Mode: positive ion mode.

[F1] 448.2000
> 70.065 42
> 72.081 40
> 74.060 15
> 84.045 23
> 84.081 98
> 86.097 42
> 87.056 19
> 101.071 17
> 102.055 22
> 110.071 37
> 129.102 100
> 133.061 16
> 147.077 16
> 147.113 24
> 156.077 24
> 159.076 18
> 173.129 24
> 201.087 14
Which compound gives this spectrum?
Small ions: 173.129 C8H17N2O2+, 159.076 C6H11N2O3+, 156.077 C6H10N3O2+, 147.113 C6H15N2O2+, 147.077 C5H11N2O3+, 110.071 C5H8N3+, 102.055 C4H8NO2+, 101.071 C4H9N2O+, 87.056 C3H7N2O+, 86.097 C5H12N+, 84.081 C5H10N+, 84.045 C4H6NO+, 74.060 C3H8NO+, 72.081 C4H10N+, 70.065 C4H8N+. Often a marker: 110.071 (histidine immonium), 86.097 (leucine or isoleucine immonium), 84.081 (lysine or pipecolate immonium); isomers are possible. Ranked ion formulas (unconfirmed): C23H31ClN3O4+ (score 0.24, explains 100%). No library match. Observed at 0.3 min.

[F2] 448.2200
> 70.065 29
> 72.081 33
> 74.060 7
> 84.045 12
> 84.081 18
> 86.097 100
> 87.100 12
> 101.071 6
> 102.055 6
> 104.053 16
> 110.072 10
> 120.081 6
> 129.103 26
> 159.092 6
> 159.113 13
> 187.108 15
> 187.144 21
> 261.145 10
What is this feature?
Small ions: 159.113 C7H15N2O2+, 159.092 C10H11N2+, 120.081 C8H10N+, 102.055 C4H8NO2+, 101.071 C4H9N2O+, 86.097 C5H12N+, 84.081 C5H10N+, 84.045 C4H6NO+, 74.060 C3H8NO+, 72.081 C4H10N+, 70.065 C4H8N+. Often a marker: 86.097 (leucine or isoleucine immonium), 84.081 (lysine or pipecolate immonium), 70.065 (proline immonium); isomers are possible. Formula: undetermined. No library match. Observed at 1.6 min.

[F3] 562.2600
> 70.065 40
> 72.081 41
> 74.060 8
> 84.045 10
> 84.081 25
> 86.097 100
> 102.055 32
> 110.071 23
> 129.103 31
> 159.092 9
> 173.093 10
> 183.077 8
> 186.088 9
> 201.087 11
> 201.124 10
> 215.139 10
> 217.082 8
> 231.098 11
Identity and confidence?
Ranked ion formulas (unconfirmed): C24H40N3O12+ (score 0.62, explains 100%). Top candidate: [M+H]+ of C24H39N3O12. Under C24H40N3O12+: main product ions: 231.098 C9H15N2O5+, 217.082 C8H13N2O5+, 215.139 C10H19N2O3+, 201.124 C9H17N2O3+, 201.087 C8H13N2O4+, 186.088 C7H12N3O3+, 183.077 C8H11N2O3+, 173.093 C7H13N2O3+, 159.092 C10H11N2+, 110.071 C5H8N3+, 102.055 C4H8NO2+, 86.097 C5H12N+, 84.081 C5H10N+, 84.045 C4H6NO+, 74.060 C3H8NO+, 72.081 C4H10N+, 70.065 C4H8N+. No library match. Observed at 1.0 min.

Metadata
Sample origin: Mus musculus
Mass spectrometer: Q Exactive
Method: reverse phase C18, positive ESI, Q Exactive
Extract: methanol-water (1:1)
Title: ABX 3D Mouse Plates 1-16
